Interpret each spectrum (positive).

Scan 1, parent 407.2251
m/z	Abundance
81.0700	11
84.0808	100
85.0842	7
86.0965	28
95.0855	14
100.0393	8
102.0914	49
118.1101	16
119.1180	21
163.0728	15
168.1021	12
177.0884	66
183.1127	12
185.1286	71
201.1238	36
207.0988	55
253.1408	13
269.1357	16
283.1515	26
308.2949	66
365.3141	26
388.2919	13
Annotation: Low-mass fragments fit 119.1180 C5H15N2O+, 102.0914 C5H12NO+, 100.0393 C4H6NO2+, 95.0855 C7H11+, 86.0965 C5H12N+, 84.0808 C5H10N+, 81.0700 C6H9+. Possible markers: 86.0965 (leucine or isoleucine immonium), 84.0808 (lysine or pipecolate immonium). Retention time: 10.3 min.

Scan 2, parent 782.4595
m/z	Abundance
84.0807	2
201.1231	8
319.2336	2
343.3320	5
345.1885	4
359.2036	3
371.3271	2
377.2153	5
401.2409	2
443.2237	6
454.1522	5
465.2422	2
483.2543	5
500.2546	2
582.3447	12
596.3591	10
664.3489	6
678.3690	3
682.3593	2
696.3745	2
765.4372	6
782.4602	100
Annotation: Low-mass fragments fit 84.0807 C5H10N+. Possible markers: 84.0807 (lysine or pipecolate immonium). Retention time: 10.3 min.

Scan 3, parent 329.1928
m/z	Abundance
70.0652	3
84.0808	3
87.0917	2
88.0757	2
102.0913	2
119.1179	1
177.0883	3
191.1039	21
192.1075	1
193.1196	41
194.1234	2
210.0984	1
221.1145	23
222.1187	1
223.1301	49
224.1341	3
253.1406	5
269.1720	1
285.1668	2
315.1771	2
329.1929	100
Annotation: Low-mass fragments fit 84.0808 C5H10N+, 70.0652 C4H8N+. Retention time: 10.3 min.

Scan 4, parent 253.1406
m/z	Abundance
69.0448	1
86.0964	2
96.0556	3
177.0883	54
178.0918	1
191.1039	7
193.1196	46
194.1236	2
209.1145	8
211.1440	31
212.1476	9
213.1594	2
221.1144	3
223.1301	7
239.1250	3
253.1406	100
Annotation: Mass differences fit CH2O to 223.1301, C2H4O2 to 193.1196. Low-mass fragments fit 96.0556 C4H6N3+. Retention time: 10.3 min.

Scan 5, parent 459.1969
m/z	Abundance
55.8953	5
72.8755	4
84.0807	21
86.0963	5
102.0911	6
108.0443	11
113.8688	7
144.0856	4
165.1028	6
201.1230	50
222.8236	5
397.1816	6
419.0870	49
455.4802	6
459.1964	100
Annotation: [M+K]+ of C16H32N6O7; best candidate, uncertain: COCOCN(COC)c1nc(N(COC)COC)nc(N(COC)COC)n1. Another ion of the same compound would help confirm this. Estimated probability 0.55. Retention time: 10.3 min.
Peak formulas, by exact mass: 84.0807 C5H10N+ | 86.0963 C5H12N+ | 102.0911 C5H12NO+ | 108.0443 C6H6NO+ | 165.1028 C9H13N2O+ | 459.1964 precursor

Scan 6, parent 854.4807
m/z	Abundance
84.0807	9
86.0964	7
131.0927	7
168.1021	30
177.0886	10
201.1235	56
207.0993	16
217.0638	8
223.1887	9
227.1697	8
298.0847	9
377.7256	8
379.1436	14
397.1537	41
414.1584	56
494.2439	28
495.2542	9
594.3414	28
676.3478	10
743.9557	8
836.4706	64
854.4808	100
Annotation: Mass differences fit H2O to 836.4706. Low-mass fragments fit 168.1021 C9H14NO2+, 86.0964 C5H12N+, 84.0807 C5H10N+. Retention time: 10.3 min.

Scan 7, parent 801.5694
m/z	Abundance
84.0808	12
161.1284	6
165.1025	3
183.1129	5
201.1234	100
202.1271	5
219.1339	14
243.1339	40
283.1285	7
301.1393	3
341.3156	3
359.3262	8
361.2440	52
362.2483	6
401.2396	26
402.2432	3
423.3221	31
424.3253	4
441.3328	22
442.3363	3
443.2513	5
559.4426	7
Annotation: Low-mass fragments fit 161.1284 C7H17N2O2+, 84.0808 C5H10N+. Retention time: 10.3 min.

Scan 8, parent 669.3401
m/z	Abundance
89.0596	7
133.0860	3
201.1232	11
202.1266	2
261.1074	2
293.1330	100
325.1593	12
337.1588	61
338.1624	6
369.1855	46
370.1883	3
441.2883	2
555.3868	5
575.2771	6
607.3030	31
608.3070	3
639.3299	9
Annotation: Best ion formula, uncertain: C24H46N12NaO9+. Estimated probability 0.68. Retention time: 10.4 min.
Ranked candidates for C24H46N12O9 [M+Na]+: COCN(COC)c1nc(NCOCNc2nc(N(COC)COC)nc(N(COC)COC)n2)nc(N(COC)COC)n1, p=0.18 | something else, p=0.82
Peak formulas, by exact mass: 89.0596 C4H9O2+ | 201.1232 C9H17N2O3+ | 607.3030 C22H40N12NaO7+ (C2H6O2 lost) | 639.3299 C23H44N12NaO8+ (CH2O lost)

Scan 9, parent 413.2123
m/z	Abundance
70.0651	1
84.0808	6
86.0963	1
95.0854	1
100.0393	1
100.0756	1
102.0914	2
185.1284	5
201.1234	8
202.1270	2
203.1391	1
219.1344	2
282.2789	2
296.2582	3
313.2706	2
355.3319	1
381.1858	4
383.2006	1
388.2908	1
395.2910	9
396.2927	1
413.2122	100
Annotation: Mass differences fit CH4O to 381.1858. Low-mass fragments fit 102.0914 C5H12NO+, 100.0756 C5H10NO+, 100.0393 C4H6NO2+, 95.0854 C7H11+, 86.0963 C5H12N+, 84.0808 C5H10N+, 70.0651 C4H8N+. Possible markers: 84.0808 (lysine or pipecolate immonium). Retention time: 10.4 min.

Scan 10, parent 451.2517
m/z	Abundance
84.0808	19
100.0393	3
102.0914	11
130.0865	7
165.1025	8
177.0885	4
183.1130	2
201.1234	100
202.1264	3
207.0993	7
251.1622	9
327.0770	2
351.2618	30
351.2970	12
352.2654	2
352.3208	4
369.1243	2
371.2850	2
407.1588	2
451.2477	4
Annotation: Low-mass fragments fit 165.1025 C9H13N2O+, 130.0865 C6H12NO2+, 102.0914 C5H12NO+, 84.0808 C5H10N+. Possible markers: 84.0808 (lysine or pipecolate immonium). Retention time: 10.4 min.

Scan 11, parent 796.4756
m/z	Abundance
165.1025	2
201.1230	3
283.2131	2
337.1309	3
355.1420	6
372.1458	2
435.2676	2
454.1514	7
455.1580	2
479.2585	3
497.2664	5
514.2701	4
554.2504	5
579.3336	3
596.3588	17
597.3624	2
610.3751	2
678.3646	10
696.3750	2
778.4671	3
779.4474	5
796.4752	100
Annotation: Mass differences fit NH3 to 779.4474, H2O to 778.4671. Low-mass fragments fit 165.1025 C9H13N2O+. Retention time: 10.4 min.

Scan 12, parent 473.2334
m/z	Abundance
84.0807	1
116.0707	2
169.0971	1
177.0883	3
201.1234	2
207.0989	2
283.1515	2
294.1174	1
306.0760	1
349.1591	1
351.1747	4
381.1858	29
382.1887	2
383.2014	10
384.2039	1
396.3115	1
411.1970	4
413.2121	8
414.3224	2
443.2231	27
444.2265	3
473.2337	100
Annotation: Best ion formula, uncertain: C17H34N6NaO8+. Estimated probability 0.67. Retention time: 10.4 min.
Peak formulas, by exact mass: 116.0707 C5H10NO2+ | 201.1234 C9H17N2O3+ | 381.1858 C14H26N6NaO5+ (C3H8O3 lost) | 383.2014 C14H28N6NaO5+ (C3H6O3 lost) | 413.2121 C15H30N6NaO6+ (C2H4O2 lost) | 443.2231 C16H32N6NaO7+ (CH2O lost) | 473.2337 precursor

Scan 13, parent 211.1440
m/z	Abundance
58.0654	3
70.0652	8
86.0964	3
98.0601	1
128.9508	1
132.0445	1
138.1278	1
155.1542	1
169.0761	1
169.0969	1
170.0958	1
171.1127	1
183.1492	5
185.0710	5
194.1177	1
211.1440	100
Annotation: [M+H]+ of C11H18N2O2; probably Cyclo(proline-leucine), CC(C)CC1NC(=O)C2CCCN2C1=O or a near isomer. Likely class: Carboxylic acids and derivatives. Estimated probability 0.84. Retention time: 10.4 min.
Ranked candidates for C11H18N2O2 [M+H]+: Cyclo(proline-leucine), CC(C)CC1NC(=O)C2CCCN2C1=O, p=0.84 | something else, p=0.16
Peak formulas, by exact mass: 58.0654 C3H8N+ (C8H11NO2 lost) | 70.0652 C4H8N+ (C7H11NO2 lost) | 86.0964 C5H12N+ (C6H7NO2 lost) | 98.0601 C5H8NO+ (C6H11NO lost) | 138.1278 C9H16N+ (C2H3NO2 lost) | 155.1542 C9H19N2+ (C2O2 lost) | 169.0969 C8H13N2O2+ (C3H6 lost) | 171.1127 C8H15N2O2+ (C3H4 lost) | 183.1492 C10H19N2O+ (CO lost) | 194.1177 C11H16NO2+ (NH3 lost) | 211.1440 precursor

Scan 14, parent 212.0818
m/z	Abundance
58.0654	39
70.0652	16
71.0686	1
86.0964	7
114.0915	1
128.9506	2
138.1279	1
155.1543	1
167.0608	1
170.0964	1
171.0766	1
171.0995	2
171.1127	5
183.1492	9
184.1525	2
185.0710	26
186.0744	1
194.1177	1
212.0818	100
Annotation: Ion formula C12H10N3O+; adduct and structure open. A better scan would help confirm this. Retention time: 10.4 min.

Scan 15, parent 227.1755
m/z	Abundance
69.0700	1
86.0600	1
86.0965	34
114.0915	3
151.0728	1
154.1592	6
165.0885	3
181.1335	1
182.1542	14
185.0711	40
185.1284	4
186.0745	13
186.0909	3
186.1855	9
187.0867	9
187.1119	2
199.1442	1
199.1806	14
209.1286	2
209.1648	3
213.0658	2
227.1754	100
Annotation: Likely formula C12H22N2O2 ([M+H]+, ion C12H23N2O2+). Likely class: Carboxylic acids and derivatives. Estimated probability 0.87. Retention time: 10.5 min.
Ranked candidates for C12H22N2O2 [M+H]+: Cyclo(L-leucyl-leucyl), CC(C)CC1NC(=O)C(CC(C)C)NC1=O, p=0.14 | cyclo(L-isoleucyl-isoleucyl), CCC(C)C1NC(=O)C(C(C)CC)NC1=O, p=0.06 | Cyclo-(Leu-Ile), CCC(C)C1N=C(O)C(CC(C)C)N=C1O, p=0.06 | 3,3,6,6-tetraethylpiperazine-2,5-dione, CCC1(CC)NC(=O)C(CC)(CC)NC1=O, p=0.03 | something else, p=0.71
Peak formulas, by exact mass: 86.0965 C5H12N+ (C7H11NO2 lost) | 114.0915 C6H12NO+ (C6H11NO lost) | 154.1592 C10H20N+ (C2H3NO2 lost) | 182.1542 C11H20NO+ (CH3NO lost) | 185.1284 C9H17N2O2+ (C3H6 lost) | 199.1806 C11H23N2O+ (CO lost) | 209.1648 C12H21N2O+ (H2O lost) | 227.1754 precursor

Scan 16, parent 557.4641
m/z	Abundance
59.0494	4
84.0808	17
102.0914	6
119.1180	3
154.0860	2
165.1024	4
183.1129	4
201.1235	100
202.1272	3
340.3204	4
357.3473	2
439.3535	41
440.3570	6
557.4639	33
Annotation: Low-mass fragments fit 102.0914 C5H12NO+, 84.0808 C5H10N+. Possible markers: 84.0808 (lysine or pipecolate immonium). Tentative formulas, best first: C30H61N4O5+ (score 0.15, explains 90%). Retention time: 10.5 min.

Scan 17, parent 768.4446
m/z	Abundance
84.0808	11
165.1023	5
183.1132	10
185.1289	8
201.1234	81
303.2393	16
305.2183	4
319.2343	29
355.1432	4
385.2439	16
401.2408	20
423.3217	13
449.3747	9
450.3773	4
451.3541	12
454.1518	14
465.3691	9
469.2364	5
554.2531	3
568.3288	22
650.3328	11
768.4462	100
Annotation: Low-mass fragments fit 165.1023 C9H13N2O+, 84.0808 C5H10N+. Retention time: 10.5 min.

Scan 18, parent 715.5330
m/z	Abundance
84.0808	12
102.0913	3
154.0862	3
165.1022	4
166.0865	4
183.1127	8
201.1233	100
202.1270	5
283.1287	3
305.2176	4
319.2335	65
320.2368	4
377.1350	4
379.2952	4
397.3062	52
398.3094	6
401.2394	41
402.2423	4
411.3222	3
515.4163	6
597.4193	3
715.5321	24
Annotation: Tentatively CCCCCCCCCCCCC(=O)N(O)CCCCCNC(=O)CCC(=O)N(O)CCCCCNC(=O)CCC(=O)N(O)CCCCCN or a related isomer (C36H70N6O8, [M+H]+). Likely class: Fatty Acyls. Estimated probability 0.52. Retention time: 10.5 min.
Ranked candidates for C36H70N6O8 [M+H]+: CCCCCCCCCCCCC(=O)N(O)CCCCCNC(=O)CCC(=O)N(O)CCCCCNC(=O)CCC(=O)N(O)CCCCCN, p=0.31 | CC(C)CCCCCCCCCC(=O)N(O)CCCCCNC(=O)CCC(=O)N(O)CCCCCNC(=O)CCC(=O)N(O)CCCCCN, p=0.29 | something else, p=0.40
Peak formulas, by exact mass: 84.0808 C5H10N+ | 183.1127 C9H15N2O2+ | 201.1233 C9H17N2O3+ | 305.2176 C13H29N4O4+ | 319.2335 C14H31N4O4+ | 397.3062 C22H41N2O4+ | 401.2394 C18H33N4O6+ | 515.4163 C27H55N4O5+ | 715.5321 precursor

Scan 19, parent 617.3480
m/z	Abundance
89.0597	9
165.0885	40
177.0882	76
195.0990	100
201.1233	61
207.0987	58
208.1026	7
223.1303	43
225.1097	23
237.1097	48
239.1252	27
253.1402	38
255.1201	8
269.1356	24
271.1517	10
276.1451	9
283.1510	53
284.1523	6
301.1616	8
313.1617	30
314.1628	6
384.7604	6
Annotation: Low-mass fragments fit 89.0597 C4H9O2+. Retention time: 10.5 min.

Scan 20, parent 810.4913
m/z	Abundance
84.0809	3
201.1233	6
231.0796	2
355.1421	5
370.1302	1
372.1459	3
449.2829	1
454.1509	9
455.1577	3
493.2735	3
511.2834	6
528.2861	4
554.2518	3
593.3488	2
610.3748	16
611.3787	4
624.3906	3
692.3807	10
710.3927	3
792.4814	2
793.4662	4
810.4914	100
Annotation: Mass differences fit NH3 to 793.4662, H2O to 792.4814. Low-mass fragments fit 84.0809 C5H10N+. Possible markers: 84.0809 (lysine or pipecolate immonium). Retention time: 10.5 min.

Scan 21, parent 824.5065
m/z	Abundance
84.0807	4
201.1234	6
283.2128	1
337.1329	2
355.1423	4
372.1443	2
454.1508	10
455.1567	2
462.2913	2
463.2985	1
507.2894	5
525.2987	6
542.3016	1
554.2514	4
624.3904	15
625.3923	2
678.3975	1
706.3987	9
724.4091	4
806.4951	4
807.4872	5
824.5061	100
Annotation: Mass differences fit H2O to 806.4951. Low-mass fragments fit 84.0807 C5H10N+. Possible markers: 84.0807 (lysine or pipecolate immonium). Retention time: 10.6 min.

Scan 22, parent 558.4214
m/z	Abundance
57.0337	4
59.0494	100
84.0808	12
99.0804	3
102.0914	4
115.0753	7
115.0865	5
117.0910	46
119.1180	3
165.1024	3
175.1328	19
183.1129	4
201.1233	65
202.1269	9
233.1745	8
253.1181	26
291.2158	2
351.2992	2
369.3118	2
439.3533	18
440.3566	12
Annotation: Likely PPG (9), CC(O)COC(C)COC(C)COC(C)COC(C)COC(C)COC(C)COC(C)COC(C)CO (C27H56O10, [M+NH4]+). Likely class: Organooxygen compounds. Estimated probability 0.82. Retention time: 10.6 min.
Ranked candidates for C27H56O10 [M+NH4]+: PPG (9), CC(O)COC(C)COC(C)COC(C)COC(C)COC(C)COC(C)COC(C)COC(C)CO, p=0.82 | something else, p=0.18
Peak formulas, by exact mass: 59.0494 C3H7O+ | 115.0753 C6H11O2+ | 117.0910 C6H13O2+ | 175.1328 C9H19O3+ | 233.1745 C12H25O4+

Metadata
Organism or sample type: Micromonospora chokoriensis
Acquired on: Q Exactive
Method: Q Exactive
Medium: A1 agar
Extract: Bligh and Dyer extraction, lower layer, methanol reconstituted
Dataset: Micromonospora DesFerrioxamines
MassIVE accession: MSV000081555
